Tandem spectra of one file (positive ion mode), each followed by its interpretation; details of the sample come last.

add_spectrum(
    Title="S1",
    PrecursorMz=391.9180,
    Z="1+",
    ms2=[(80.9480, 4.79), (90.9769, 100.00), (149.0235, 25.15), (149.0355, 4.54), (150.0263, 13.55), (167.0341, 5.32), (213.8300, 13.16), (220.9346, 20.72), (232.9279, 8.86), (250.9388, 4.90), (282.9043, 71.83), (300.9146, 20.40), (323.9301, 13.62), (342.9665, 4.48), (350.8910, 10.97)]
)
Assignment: Likely inorganic or metal-containing ion. Estimated probability 0.80. Observed at 1372 s. Energy setting: 25.

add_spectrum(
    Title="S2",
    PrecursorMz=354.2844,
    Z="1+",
    ms2=[(80.9480, 3.93), (87.0441, 5.47, "C4H7O2+"), (90.9770, 15.88), (91.0577, 2.49), (101.0963, 3.04), (103.0754, 100.00, "C5H11O2+"), (119.0703, 2.95), (163.1325, 4.83, "C8H19O3+"), (164.9202, 3.87), (166.1267, 2.02), (175.1329, 5.74, "C9H19O3+"), (258.8943, 2.53), (285.0099, 3.58), (286.8983, 3.11), (289.9027, 2.40), (308.8994, 2.07), (309.2764, 3.05), (330.8859, 2.07), (354.2801, 3.60)]
)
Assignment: Best ion formula, uncertain: C17H40NO6+. Estimated probability 0.67. Observed at 1371 s. Energy setting: 25.
Ranked candidates for C17H36O6 [M+NH4]+: CCCCOCCOCCOCOCCOCCOCCCC (33%); something else (67%)

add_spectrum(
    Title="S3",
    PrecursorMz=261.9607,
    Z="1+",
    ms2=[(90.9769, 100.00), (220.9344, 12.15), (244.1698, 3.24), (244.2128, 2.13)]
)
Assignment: Likely inorganic or metal-containing ion. Estimated probability 0.80. Observed at 1371 s. Energy setting: 25.

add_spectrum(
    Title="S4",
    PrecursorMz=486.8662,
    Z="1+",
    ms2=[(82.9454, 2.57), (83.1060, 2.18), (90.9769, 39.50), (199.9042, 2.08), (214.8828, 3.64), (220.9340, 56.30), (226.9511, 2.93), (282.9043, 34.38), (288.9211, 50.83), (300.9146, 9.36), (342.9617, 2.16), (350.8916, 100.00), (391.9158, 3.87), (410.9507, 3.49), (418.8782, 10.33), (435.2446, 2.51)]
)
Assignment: Likely inorganic or metal-containing ion. Estimated probability 0.80. Observed at 1373 s. Energy setting: 25.

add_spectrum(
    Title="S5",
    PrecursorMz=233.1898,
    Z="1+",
    ms2=[(81.0700, 8.10, "C6H9+"), (93.0699, 7.12, "C7H9+"), (95.0856, 7.35, "C7H11+"), (96.9219, 5.73), (97.0645, 3.81, "C6H9O+"), (100.0758, 14.59), (107.0852, 7.96, "C8H11+"), (109.1012, 4.33, "C8H13+"), (119.0852, 8.59, "C9H11+"), (121.1008, 18.47, "C9H13+"), (123.0801, 3.46, "C8H11O+"), (131.0854, 5.20, "C10H11+"), (133.1008, 9.35, "C10H13+"), (135.0798, 5.03, "C9H11O+ (C7H14 lost)"), (135.1163, 17.50, "C10H15+ (C6H10O lost)"), (147.1163, 4.94, "C11H15+ (C5H10O lost)"), (149.0952, 5.88, "C10H13O+ (C6H12 lost)"), (149.1321, 7.90, "C11H17+ (C5H8O lost)"), (159.0655, 6.17), (159.1164, 7.43, "C12H15+ (C4H10O lost)"), (164.9192, 41.48), (173.0802, 10.05), (173.1324, 8.01, "C13H17+ (C3H8O lost)"), (187.1475, 6.18, "C14H19+ (C2H6O lost)"), (215.1433, 5.10), (215.1786, 28.49, "C16H23+ (H2O lost)"), (217.1063, 14.55), (233.1894, 100.00, "C16H25O+ (precursor)")]
)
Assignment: Composition C16H25O+; not identified further. Estimated probability 1.00. Observed at 1380 s. Energy setting: 25.

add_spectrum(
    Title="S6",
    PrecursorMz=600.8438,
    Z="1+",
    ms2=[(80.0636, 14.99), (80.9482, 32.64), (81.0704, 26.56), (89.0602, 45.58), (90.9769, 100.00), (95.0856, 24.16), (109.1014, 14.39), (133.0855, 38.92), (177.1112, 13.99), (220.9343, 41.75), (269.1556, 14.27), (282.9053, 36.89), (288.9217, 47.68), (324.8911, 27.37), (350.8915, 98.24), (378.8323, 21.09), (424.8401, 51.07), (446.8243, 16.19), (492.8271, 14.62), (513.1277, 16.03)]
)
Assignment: Likely inorganic or metal-containing ion. Estimated probability 0.80. Observed at 1380 s. Energy setting: 25.

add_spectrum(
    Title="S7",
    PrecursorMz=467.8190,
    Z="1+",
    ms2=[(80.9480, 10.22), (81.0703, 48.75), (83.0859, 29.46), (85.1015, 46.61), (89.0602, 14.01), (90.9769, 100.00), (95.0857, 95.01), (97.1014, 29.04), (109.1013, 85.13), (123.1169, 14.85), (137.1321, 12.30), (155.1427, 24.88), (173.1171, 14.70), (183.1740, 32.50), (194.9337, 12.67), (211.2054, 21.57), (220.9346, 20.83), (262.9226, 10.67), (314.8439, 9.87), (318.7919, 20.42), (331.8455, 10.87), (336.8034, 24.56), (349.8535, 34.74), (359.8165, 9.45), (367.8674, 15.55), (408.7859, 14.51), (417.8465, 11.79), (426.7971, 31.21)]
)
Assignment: Low-mass fragments fit 173.1171 C9H17O3+, 155.1427 C10H19O+, 137.1321 C10H17+, 123.1169 C9H15+, 109.1013 C8H13+, 97.1014 C7H13+, 95.0857 C7H11+, 89.0602 C4H9O2+, 85.1015 C6H13+, 83.0859 C6H11+, 81.0703 C6H9+. The spectrum may be mixed. Observed at 1373 s. Energy setting: 25.

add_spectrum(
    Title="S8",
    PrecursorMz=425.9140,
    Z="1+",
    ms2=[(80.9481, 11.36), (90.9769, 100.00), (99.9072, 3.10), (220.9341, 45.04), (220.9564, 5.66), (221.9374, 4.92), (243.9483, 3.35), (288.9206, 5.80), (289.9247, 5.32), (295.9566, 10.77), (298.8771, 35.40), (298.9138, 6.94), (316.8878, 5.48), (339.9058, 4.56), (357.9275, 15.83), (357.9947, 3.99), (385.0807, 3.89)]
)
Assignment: Likely inorganic or metal-containing ion. Estimated probability 0.80. Observed at 1372 s. Energy setting: 25.

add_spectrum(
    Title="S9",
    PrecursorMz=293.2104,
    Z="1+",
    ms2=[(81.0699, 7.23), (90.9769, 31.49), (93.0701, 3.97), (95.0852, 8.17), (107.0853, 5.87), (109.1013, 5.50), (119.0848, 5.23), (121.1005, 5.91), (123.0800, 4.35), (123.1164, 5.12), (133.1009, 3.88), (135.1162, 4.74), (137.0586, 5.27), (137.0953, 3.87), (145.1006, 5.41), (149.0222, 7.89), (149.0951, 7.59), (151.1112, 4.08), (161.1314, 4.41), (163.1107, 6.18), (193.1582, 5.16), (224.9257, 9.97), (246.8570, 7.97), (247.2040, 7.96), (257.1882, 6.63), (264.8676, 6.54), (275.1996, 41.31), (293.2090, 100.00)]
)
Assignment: Precursor loses H2O to 275.1996. Low-mass fragments fit 133.1009 C10H13+, 123.1164 C9H15+, 123.0800 C8H11O+, 109.1013 C8H13+, 107.0853 C8H11+, 95.0852 C7H11+, 93.0701 C7H9+, 81.0699 C6H9+. Observed at 1376 s. Energy setting: 25.

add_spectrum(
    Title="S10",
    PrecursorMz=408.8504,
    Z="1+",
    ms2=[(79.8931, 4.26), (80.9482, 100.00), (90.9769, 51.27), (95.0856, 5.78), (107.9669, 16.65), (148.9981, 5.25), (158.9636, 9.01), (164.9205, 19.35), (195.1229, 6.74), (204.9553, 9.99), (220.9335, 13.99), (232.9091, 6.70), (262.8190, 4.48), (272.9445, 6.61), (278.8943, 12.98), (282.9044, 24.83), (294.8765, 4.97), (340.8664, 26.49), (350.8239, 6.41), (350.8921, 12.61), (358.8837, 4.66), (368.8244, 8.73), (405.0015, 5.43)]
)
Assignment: Likely inorganic or metal-containing ion. Estimated probability 0.80. Observed at 1377 s. Energy setting: 25.

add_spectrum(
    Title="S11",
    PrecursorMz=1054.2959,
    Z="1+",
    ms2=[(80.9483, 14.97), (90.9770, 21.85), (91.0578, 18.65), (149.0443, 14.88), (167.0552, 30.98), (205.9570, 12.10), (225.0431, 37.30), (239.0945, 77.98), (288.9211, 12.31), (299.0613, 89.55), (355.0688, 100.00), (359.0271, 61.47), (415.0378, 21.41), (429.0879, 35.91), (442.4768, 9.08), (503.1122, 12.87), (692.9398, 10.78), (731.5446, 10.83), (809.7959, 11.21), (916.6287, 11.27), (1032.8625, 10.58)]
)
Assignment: Likely siloxane background ion. Estimated probability 0.95. Observed at 1376 s. Energy setting: 25.

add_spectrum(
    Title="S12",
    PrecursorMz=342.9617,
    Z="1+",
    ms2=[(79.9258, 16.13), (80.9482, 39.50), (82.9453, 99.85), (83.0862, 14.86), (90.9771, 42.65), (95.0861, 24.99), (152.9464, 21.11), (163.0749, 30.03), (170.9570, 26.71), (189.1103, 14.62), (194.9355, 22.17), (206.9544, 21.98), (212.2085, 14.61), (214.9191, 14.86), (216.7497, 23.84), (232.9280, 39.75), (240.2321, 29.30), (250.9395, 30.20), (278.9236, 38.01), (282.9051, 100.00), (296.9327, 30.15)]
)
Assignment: Likely inorganic or metal-containing ion. Estimated probability 0.80. Observed at 1378 s. Energy setting: 25.

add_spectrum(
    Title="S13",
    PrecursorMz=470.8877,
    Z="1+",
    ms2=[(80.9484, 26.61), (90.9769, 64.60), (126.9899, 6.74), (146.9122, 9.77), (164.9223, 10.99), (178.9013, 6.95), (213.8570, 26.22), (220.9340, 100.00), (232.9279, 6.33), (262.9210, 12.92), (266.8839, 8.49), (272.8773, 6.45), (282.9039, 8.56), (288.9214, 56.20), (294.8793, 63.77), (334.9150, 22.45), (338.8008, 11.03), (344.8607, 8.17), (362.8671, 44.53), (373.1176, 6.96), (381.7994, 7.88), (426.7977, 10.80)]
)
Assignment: Likely inorganic or metal-containing ion. Estimated probability 0.80. Observed at 1379 s. Energy setting: 25.

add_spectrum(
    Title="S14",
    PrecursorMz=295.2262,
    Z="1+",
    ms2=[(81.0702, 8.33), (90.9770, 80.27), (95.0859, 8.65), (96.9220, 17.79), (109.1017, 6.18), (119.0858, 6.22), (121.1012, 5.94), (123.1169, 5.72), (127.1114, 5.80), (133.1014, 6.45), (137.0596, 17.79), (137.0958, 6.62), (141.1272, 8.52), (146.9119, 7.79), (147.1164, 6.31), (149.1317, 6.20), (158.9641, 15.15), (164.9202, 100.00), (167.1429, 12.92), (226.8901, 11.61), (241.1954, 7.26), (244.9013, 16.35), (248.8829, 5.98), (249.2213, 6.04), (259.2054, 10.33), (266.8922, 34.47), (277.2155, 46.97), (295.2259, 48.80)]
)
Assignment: Likely formula C18H30O3 ([M+H]+, ion C18H31O3+). Much of the strong signal is not assigned to this ion. The spectrum may be mixed. Observed at 1375 s. Energy setting: 25.

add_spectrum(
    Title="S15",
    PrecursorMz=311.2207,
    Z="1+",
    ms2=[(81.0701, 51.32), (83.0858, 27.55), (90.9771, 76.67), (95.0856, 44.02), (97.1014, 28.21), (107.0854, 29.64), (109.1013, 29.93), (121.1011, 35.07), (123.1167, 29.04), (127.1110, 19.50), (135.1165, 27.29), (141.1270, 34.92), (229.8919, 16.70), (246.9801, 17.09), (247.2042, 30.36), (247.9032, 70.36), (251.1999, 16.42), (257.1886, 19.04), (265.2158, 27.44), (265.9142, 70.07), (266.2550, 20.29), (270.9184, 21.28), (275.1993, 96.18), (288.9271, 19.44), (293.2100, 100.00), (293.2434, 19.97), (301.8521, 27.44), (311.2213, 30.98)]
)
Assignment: Composition C18H31O4+; not identified further. Observed at 1379 s. Energy setting: 25.

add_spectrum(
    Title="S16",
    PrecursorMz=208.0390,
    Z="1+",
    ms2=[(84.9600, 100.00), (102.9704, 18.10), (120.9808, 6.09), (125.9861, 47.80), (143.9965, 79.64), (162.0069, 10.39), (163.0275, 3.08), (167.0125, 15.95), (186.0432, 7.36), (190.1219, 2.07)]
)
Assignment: Likely calcium adduct ion: CaC7H10N3O2+. Estimated probability 0.80. Observed at 1374 s. Energy setting: 25.

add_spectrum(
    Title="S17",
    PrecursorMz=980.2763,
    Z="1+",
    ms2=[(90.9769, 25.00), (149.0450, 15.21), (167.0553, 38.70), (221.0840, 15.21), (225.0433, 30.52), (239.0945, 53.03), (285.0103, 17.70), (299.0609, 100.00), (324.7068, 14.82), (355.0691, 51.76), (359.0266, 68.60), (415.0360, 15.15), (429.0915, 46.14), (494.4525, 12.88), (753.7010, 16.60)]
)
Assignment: Likely siloxane background ion. Estimated probability 0.95. Observed at 1380 s. Energy setting: 25.

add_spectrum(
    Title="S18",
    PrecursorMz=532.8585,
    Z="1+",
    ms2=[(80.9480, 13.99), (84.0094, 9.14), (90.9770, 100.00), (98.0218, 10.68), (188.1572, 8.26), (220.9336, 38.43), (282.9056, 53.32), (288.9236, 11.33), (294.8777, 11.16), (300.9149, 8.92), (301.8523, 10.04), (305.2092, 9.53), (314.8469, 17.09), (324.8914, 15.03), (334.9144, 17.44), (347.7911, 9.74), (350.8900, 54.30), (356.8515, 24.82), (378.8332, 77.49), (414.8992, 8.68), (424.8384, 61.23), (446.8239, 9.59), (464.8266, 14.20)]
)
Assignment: Likely inorganic or metal-containing ion. Estimated probability 0.80. Observed at 1372 s. Energy setting: 25.

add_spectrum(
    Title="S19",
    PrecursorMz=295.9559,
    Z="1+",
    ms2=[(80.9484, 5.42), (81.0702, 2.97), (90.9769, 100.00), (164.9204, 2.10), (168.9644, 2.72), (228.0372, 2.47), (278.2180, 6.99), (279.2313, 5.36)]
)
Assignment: Likely inorganic or metal-containing ion. Estimated probability 0.80. Observed at 1372 s. Energy setting: 25.

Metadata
Organism: Homo sapiens
Mass spectrometer: ABI Sciex 6600 TripleTOF
Study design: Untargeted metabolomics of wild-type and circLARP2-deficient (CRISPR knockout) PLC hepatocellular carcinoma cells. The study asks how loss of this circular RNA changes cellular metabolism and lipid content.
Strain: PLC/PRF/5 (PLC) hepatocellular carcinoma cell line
Genotype: wild type
Material: Cultured cells
This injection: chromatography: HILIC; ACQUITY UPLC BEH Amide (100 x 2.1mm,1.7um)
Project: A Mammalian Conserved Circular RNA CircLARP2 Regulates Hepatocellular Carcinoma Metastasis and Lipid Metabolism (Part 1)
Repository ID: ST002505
